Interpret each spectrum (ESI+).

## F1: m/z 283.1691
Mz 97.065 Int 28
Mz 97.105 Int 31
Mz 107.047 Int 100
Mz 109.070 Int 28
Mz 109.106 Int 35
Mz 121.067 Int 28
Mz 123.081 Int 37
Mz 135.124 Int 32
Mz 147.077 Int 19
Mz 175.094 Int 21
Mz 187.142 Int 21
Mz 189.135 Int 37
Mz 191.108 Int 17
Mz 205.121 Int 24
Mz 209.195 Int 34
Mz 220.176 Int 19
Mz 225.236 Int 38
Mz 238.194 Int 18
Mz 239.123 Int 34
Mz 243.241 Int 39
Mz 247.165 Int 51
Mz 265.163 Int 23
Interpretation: Precursor loses C6H6 to 205.121. Low-mass fragments fit 123.081 C8H11O+, 97.065 C6H9O+. No formula scored well. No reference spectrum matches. Elutes at 4.4 min.

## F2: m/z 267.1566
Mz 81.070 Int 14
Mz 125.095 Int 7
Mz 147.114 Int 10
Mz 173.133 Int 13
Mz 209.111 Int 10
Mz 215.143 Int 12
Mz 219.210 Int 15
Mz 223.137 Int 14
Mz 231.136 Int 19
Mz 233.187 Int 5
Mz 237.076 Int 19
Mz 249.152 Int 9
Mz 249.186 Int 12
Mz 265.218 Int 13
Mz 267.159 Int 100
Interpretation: Best ion formula, uncertain: C15H23O4+. This scan alone may not settle the call. Elutes at 4.4 min.

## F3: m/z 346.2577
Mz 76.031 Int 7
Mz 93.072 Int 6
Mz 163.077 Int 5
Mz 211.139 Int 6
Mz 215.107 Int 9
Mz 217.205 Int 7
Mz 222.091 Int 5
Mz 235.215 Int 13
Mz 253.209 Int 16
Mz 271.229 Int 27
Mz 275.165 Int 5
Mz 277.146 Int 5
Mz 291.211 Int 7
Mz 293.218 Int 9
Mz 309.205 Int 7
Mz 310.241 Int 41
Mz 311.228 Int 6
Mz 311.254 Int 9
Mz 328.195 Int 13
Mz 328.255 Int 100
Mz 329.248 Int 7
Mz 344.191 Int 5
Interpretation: The ion is C18H36NO5+. This scan alone may not settle the call. Much of the strong signal is not assigned to this ion. Elutes at 4.4 min.

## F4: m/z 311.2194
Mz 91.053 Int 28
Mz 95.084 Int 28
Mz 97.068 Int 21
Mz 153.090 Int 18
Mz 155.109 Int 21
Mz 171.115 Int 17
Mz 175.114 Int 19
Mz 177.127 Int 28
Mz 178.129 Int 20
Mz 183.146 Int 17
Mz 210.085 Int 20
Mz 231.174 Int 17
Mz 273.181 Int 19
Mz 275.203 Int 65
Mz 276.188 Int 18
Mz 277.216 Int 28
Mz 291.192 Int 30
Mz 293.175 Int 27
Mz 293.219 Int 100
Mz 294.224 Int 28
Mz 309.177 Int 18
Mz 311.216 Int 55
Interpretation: No formula scored well. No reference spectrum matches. Elutes at 4.4 min.

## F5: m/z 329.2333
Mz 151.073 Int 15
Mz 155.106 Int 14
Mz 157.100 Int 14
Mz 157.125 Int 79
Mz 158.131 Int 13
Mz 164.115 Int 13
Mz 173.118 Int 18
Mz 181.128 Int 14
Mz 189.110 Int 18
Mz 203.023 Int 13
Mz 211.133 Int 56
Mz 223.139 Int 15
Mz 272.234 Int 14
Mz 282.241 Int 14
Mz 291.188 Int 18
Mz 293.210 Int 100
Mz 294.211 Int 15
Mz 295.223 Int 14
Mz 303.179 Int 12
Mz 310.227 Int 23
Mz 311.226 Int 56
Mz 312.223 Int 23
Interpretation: Best ion formula, uncertain: C18H33O5+. This scan alone may not settle the call. Much of the strong signal is not assigned to this ion. Elutes at 4.4 min.

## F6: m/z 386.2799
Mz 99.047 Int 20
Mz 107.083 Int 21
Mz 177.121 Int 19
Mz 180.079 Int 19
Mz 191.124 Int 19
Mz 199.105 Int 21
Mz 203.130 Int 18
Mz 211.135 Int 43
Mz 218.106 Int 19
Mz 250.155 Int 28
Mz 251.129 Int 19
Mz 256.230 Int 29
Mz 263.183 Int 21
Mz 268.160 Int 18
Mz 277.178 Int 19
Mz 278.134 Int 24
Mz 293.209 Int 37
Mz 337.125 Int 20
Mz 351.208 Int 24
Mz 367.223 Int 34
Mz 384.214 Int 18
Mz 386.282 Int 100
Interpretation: Best ion formula, uncertain: C23H36N3O2+. This scan alone may not settle the call. Elutes at 4.4 min.

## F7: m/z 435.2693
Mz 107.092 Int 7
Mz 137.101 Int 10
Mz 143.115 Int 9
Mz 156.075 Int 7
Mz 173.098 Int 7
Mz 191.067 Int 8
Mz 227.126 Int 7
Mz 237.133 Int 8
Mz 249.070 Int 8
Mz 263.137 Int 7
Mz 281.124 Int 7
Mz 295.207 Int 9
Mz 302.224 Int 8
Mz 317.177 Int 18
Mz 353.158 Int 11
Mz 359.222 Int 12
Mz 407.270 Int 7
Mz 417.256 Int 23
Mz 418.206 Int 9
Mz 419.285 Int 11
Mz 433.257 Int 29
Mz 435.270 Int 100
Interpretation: Best ion formula, uncertain: C25H39O6+. This scan alone may not settle the call. Elutes at 4.4 min.

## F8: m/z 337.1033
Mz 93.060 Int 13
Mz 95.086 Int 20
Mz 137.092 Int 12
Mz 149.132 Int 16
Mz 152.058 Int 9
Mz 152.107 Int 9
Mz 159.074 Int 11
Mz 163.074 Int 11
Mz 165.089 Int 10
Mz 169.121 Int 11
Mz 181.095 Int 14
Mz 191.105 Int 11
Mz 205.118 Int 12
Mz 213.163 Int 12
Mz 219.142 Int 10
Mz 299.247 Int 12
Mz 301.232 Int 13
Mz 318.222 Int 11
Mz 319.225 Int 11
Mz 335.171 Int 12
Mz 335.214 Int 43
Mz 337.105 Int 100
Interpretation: Best ion formula, uncertain: C18H18NaO5+. This ion alone may not settle the call. Elutes at 4.4 min.

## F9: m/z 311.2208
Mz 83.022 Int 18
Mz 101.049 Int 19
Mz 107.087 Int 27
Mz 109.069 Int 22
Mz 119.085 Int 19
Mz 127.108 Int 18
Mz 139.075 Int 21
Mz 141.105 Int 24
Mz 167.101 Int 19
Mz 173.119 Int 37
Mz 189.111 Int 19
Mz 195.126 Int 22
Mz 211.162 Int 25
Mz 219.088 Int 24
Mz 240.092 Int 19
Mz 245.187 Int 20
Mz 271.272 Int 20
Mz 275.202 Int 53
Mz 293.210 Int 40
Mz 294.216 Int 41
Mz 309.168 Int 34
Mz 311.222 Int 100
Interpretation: The ion is C18H31O4+. Possibly formed in the source. Much of the strong signal is not assigned to this ion. Elutes at 4.4 min.

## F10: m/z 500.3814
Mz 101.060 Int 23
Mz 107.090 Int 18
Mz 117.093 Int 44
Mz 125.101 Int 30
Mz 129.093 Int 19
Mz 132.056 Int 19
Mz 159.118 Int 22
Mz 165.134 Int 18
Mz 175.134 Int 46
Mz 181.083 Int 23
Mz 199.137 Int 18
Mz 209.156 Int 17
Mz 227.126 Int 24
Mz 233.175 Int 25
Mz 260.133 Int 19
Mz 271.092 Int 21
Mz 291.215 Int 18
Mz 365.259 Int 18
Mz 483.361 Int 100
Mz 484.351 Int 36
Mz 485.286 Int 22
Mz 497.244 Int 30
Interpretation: Best ion formula, uncertain: C24H54NO9+. This ion alone may not settle the call. Elutes at 4.4 min.

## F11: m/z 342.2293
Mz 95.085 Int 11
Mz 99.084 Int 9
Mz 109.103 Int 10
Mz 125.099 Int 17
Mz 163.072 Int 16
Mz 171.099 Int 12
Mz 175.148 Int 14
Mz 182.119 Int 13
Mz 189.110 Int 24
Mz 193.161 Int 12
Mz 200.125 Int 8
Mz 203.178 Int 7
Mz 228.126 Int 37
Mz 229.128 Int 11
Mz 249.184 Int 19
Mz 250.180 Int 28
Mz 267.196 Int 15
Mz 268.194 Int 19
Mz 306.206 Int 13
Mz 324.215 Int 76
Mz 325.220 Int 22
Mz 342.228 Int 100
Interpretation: Best ion formula, uncertain: C18H32NO5+. This scan alone may not settle the call. Elutes at 4.4 min.

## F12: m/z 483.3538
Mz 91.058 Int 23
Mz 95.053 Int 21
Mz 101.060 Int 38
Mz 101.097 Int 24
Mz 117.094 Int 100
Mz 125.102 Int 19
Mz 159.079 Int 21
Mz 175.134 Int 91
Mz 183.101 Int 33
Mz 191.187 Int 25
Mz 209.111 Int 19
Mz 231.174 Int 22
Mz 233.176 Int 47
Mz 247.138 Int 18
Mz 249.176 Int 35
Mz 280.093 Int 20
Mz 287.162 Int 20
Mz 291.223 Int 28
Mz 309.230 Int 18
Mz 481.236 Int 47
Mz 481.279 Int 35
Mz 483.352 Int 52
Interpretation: Best ion formula, uncertain: C24H51O9+. Much of the strong signal is not assigned to this ion. Elutes at 4.4 min.

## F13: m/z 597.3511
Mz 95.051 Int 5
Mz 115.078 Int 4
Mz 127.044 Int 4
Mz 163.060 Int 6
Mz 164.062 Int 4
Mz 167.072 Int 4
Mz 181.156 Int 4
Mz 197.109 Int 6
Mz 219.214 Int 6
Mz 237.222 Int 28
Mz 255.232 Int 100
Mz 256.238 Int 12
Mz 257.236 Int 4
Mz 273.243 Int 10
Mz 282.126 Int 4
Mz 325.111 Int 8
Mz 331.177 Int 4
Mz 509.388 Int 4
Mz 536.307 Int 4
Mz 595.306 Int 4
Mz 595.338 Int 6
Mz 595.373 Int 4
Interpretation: Best ion formula, uncertain: C28H53O13+. This scan alone may not settle the call. Confidence 0.87. Elutes at 4.5 min.
Annotated peaks: 325.111 C12H21O10+ | 273.243 C16H33O3+ | 255.232 C16H31O2+ | 237.222 C16H29O+ | 163.060 C6H11O5+
Ranked candidates for C28H52O13 [M+H]+: COC(=O)CCCCCCCCCCCCCCOC1OC(CO)C(OC2OC(CO)C(O)C(O)C2O)C(O)C1O, p=0.11 | CC(CCCCCCCCCCCCCC(=O)O)OC1OC(CO)C(O)C(O)C1OC1OC(CO)C(O)C(O)C1O, p=0.09 | COC(=O)CCCCCCCCCCCCCCOC1OC(COC2OC(CO)C(O)C(O)C2O)C(O)C(O)C1O, p=0.08 | O=C(O)CCCCCCCCCCCCCCCOC1OC(CO)C(O)C(O)C1OC1OC(CO)C(O)C(O)C1O, p=0.05 | CCCCCCCC(O)C(CCCCCC)C(=O)OCC1OC(OC2OC(CO)C(O)C(O)C2O)C(O)C(O)C1O, p=0.04 | not listed, p=0.63

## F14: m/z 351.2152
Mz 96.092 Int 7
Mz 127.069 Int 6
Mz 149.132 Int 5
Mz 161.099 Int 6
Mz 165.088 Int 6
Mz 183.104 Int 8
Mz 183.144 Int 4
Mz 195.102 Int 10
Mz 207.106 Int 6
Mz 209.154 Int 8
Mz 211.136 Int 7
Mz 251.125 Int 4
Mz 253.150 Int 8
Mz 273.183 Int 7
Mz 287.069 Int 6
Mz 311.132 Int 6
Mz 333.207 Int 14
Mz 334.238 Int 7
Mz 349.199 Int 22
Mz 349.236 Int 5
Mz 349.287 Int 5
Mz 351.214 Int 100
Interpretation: Best ion formula, uncertain: C20H31O5+. Elutes at 4.5 min.

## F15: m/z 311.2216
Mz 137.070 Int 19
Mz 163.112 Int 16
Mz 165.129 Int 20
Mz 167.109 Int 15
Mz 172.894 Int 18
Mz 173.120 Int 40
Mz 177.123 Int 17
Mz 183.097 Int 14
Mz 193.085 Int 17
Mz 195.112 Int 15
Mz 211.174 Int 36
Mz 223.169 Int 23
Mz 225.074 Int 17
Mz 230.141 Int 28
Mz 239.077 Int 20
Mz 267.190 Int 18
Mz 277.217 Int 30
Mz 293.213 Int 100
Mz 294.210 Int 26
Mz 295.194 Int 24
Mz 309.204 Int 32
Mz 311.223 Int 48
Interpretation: Best ion formula, uncertain: C18H31O4+. Much of the strong signal is not assigned to this ion. Elutes at 4.5 min.

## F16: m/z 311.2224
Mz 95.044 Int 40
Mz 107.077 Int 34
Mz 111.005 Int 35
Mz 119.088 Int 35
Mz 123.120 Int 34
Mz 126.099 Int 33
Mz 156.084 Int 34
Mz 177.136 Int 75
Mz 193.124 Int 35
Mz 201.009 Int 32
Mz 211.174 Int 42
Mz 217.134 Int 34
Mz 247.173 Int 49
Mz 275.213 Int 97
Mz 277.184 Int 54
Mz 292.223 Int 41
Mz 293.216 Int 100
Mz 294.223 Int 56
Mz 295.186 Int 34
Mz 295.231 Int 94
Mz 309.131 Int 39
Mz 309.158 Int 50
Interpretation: The ion is C18H31O4+. This scan alone may not settle the call. Much of the strong signal is not assigned to this ion. Elutes at 4.5 min.

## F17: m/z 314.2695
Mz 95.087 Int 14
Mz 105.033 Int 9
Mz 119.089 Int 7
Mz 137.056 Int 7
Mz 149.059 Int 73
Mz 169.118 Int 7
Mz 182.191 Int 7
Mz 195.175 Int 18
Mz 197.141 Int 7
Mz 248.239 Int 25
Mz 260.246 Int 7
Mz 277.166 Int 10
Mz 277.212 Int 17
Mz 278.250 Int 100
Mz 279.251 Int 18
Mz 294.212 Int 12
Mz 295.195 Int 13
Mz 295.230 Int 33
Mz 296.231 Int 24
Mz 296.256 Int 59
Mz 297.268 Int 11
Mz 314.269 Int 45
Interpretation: Best ion formula, uncertain: C18H36NO3+. Elutes at 4.5 min.

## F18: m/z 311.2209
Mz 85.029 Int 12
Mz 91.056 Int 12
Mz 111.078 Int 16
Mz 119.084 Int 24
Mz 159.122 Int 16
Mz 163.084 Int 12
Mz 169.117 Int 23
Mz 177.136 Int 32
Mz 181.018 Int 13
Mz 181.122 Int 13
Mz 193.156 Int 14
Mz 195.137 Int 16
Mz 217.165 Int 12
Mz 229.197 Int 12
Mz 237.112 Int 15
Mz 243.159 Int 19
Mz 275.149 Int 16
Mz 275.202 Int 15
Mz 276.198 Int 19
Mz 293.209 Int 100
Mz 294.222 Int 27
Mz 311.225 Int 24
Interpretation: Best ion formula, uncertain: C18H31O4+. Elutes at 4.5 min.

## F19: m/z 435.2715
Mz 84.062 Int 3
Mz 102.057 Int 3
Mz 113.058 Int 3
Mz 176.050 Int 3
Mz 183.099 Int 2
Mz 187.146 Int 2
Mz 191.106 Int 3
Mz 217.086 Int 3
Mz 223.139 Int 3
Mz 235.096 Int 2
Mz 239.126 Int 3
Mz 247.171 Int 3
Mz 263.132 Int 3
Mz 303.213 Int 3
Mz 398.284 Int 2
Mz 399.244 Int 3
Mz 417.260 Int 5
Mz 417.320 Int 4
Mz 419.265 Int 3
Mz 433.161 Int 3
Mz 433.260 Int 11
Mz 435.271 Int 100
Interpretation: Best ion formula, uncertain: C25H39O6+. This scan alone may not settle the call. Elutes at 4.5 min.

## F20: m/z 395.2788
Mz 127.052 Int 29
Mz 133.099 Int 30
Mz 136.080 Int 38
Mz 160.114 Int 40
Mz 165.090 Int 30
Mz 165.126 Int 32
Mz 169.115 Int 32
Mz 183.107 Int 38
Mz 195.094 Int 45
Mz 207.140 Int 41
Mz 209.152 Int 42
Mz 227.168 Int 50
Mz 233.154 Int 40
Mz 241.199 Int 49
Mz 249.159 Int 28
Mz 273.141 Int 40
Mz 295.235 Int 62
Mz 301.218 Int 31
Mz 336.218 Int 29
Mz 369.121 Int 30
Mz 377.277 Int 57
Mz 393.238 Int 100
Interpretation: Best ion formula, uncertain: C23H39O5+. This scan alone may not settle the call. Much of the strong signal is not assigned to this ion. Elutes at 4.5 min.

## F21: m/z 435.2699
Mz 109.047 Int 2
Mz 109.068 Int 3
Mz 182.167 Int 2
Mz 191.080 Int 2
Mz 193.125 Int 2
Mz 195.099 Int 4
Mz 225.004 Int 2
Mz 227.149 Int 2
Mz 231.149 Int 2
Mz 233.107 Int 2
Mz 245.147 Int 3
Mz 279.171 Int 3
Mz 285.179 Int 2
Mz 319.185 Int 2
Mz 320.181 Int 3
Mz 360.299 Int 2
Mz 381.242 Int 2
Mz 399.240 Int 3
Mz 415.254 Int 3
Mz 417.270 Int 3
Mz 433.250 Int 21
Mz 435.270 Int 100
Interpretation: Best ion formula, uncertain: C25H39O6+. This scan alone may not settle the call. Elutes at 4.6 min.

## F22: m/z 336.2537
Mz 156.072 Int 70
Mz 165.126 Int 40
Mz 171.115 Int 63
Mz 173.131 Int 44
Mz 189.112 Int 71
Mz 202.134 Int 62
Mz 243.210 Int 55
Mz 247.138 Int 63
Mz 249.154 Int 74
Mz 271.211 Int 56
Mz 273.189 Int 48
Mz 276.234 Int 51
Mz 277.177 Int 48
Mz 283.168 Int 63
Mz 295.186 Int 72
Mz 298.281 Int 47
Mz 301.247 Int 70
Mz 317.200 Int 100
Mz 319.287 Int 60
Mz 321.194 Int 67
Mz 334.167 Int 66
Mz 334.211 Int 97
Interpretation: Precursor loses C2H4O2 to 276.234. No formula scored well. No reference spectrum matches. Elutes at 4.6 min.

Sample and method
Organism or sample type: Homo sapiens
Instrument: maXis
Preparation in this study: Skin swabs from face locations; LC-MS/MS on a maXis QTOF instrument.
Treatment: Colgate facial cleanser
Time: day 1, 4 hours after first use
Material: facial skin swab
Title: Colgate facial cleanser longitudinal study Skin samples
Keywords: Facial cleanser, skin, temporal
